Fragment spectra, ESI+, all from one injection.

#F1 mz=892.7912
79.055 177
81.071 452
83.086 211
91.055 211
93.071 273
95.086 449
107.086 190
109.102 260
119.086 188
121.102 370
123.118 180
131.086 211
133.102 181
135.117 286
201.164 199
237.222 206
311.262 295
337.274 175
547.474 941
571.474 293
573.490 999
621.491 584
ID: Best ion formula, uncertain: C55H104NO7+. Class: Glycerolipids. What was isolated is the M+2 isotope of that ion. The spectrum may be mixed. RT = 15.7 min Collision energy 25.

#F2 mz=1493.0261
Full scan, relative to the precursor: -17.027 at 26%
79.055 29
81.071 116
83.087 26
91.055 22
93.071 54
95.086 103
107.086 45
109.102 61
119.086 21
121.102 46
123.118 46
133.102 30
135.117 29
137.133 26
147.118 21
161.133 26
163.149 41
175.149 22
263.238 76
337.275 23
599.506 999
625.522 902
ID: Best ion formula, uncertain: C83H148NO17P2+. Some main peaks are unassigned, so the spectrum may be mixed. RT = 15.6 min Collision energy 25.

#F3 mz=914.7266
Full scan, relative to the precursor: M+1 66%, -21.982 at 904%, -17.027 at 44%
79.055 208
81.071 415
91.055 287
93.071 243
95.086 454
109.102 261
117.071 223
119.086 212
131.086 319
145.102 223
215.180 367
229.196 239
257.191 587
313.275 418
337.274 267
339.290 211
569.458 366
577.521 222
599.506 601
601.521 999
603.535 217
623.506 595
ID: Best ion formula, uncertain: C59H96NO6+. RT = 15.5 min Collision energy 25.

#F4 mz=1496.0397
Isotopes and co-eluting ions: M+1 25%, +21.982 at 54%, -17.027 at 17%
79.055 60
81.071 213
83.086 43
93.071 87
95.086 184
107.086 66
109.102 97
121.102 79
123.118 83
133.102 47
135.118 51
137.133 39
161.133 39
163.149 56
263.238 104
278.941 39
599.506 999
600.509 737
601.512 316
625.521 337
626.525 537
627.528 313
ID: Best ion formula, uncertain: C83H150NO17P2+. What was isolated is the M+1 isotope of that ion. RT = 15.5 min Collision energy 25.

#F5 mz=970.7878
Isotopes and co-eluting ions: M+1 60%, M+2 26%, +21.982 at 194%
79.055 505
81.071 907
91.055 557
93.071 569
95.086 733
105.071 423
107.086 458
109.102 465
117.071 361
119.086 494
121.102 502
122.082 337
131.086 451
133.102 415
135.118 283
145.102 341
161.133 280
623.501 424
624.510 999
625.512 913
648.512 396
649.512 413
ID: The ion is C63H104NO6+. Class: Glycerolipids. RT = 15.5 min Collision energy 25.

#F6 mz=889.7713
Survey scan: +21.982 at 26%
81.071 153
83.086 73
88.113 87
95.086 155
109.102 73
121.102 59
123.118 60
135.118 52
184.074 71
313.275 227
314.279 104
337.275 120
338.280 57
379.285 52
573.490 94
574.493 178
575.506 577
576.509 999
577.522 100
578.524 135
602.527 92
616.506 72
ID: The ion is C55H102NO7+. What was isolated is the M+1 isotope of that ion. RT = 15.5 min Collision energy 25.

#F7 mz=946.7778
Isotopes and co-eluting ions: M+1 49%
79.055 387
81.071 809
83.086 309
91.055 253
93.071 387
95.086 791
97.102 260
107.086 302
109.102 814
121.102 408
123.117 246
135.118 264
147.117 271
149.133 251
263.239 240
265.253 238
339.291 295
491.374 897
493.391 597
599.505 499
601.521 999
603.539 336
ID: The ion is C61H102NO6+. Class: Glycerolipids. What was isolated is the M+2 isotope of that ion. RT = 15.6 min Collision energy 25.

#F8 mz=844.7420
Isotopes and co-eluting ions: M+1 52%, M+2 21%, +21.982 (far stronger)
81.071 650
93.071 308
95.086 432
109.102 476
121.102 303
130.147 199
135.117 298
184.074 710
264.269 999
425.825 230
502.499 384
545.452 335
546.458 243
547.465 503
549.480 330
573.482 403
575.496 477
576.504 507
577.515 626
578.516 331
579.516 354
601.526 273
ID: Small ions: 121.102 C9H13+, 109.102 C8H13+, 95.086 C7H11+, 93.071 C7H9+, 81.071 C6H9+. Formula: undetermined. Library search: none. RT = 15.6 min Collision energy 25.

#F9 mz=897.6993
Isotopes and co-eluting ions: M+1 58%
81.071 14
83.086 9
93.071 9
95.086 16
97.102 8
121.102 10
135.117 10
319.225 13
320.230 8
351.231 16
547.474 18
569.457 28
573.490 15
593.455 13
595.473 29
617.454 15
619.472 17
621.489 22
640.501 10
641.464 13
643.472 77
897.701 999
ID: Likely formula C57H94O6 ([M+Na]+, ion C57H94NaO6+). Class: Glycerolipids. This scan alone may not settle the call. RT = 15.7 min Collision energy 25.

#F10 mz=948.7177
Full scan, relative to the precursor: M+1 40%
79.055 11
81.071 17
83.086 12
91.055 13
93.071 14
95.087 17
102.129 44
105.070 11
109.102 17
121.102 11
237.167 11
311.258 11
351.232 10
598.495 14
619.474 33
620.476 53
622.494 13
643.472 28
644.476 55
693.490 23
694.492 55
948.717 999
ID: The ion is C61H96NaO6+. Class: Glycerolipids. What was isolated is the M+1 isotope of that ion. RT = 15.6 min Collision energy 25.

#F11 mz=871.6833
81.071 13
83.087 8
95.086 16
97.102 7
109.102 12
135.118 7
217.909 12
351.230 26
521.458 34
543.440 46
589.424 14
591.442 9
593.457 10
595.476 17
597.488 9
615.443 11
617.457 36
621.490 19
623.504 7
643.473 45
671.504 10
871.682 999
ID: The ion is C55H92NaO6+. Class: Glycerolipids. The spectrum may be mixed. RT = 15.7 min Collision energy 25.

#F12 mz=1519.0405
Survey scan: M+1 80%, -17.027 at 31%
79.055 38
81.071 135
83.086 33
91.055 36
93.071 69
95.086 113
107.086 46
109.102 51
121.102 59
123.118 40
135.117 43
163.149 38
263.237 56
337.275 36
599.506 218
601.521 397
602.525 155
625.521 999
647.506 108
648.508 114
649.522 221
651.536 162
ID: Best ion formula, uncertain: C85H148NO17P2+. What was isolated is the M+2 isotope of that ion. RT = 15.7 min Collision energy 25.

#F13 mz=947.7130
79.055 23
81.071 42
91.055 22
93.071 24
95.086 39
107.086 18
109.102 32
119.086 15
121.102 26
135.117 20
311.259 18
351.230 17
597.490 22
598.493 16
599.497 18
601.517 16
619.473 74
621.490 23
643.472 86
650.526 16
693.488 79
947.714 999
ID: Best ion formula, uncertain: C61H96NaO6+. The spectrum may be mixed. RT = 15.6 min Collision energy 25.

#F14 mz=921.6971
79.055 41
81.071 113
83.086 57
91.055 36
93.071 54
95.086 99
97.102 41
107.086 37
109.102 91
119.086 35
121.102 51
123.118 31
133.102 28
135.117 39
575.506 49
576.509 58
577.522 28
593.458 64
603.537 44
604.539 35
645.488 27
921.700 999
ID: Small ions: 109.102 C8H13+, 95.086 C7H11+, 93.071 C7H9+, 83.086 C6H11+, 81.071 C6H9+. Formula: undetermined. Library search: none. The spectrum may be mixed. RT = 15.6 min Collision energy 25.

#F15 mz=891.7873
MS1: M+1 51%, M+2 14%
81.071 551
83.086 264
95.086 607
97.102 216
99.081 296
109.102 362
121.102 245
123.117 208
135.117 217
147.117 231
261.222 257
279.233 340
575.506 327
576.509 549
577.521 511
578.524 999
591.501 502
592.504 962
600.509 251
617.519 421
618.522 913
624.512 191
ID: The ion is C55H104NO7+. Class: Glycerolipids. What was isolated is the M+1 isotope of that ion. RT = 15.7 min Collision energy 25.

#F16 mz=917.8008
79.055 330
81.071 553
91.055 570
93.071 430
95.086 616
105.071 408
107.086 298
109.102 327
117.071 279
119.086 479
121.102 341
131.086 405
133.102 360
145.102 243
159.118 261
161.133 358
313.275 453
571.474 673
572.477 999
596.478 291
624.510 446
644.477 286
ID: Best ion formula, uncertain: C57H106NO7+. What was isolated is the M+1 isotope of that ion. The spectrum may be mixed. RT = 15.6 min Collision energy 25.

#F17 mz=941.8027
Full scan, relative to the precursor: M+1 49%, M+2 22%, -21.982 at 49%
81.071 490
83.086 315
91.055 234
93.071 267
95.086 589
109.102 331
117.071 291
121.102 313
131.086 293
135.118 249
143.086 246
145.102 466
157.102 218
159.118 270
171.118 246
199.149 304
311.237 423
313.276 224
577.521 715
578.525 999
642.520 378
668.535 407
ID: Small ions: 145.102 C11H13+, 109.102 C8H13+, 95.086 C7H11+, 83.086 C6H11+, 81.071 C6H9+. Formula: undetermined. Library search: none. RT = 15.7 min Collision energy 25.

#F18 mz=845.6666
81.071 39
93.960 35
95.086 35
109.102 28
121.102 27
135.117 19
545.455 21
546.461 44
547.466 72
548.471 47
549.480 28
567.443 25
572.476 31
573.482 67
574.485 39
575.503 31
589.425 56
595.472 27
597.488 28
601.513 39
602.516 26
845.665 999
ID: The ion is C53H90NaO6+. This scan alone may not settle the call. The spectrum may be mixed. RT = 15.7 min Collision energy 25.

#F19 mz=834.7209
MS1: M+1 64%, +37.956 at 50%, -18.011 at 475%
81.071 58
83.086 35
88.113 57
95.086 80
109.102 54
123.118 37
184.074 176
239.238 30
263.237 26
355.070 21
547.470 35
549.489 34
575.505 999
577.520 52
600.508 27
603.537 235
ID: Best ion formula, uncertain: C51H96NO7+. This spectrum alone may not be enough to confirm it. RT = 15.6 min Collision energy 25.

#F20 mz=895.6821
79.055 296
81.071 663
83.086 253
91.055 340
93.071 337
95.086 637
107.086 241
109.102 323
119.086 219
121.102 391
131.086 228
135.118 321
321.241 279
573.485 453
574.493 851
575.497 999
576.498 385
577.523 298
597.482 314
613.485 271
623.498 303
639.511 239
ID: The ion is C57H92NaO6+. Class: Glycerolipids. This scan alone may not settle the call. The spectrum may be mixed. RT = 15.7 min Collision energy 25.

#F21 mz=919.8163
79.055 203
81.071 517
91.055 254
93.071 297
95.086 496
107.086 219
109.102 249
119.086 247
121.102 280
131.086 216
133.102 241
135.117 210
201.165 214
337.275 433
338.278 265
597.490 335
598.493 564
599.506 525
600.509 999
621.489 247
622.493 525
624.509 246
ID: Best ion formula, uncertain: C57H108NO7+. What was isolated is the M+1 isotope of that ion. The spectrum may be mixed. RT = 15.7 min Collision energy 25.

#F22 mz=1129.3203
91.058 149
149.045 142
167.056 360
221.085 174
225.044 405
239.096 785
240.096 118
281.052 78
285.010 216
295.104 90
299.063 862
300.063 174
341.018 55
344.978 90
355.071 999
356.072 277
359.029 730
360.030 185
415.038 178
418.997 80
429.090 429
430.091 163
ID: Reads as siloxane background ion. RT = 15.6 min Collision energy 25.

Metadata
Instrument: Thermo Q Exactive Plus Orbitrap
Sample: run type: pooled QC; method: positive mode, reversed phase C18; material: Liver; chromatography: Reversed phase; ACQUITY UPLC CSH C18 (100 x 2.1mm,1.7um)
Study: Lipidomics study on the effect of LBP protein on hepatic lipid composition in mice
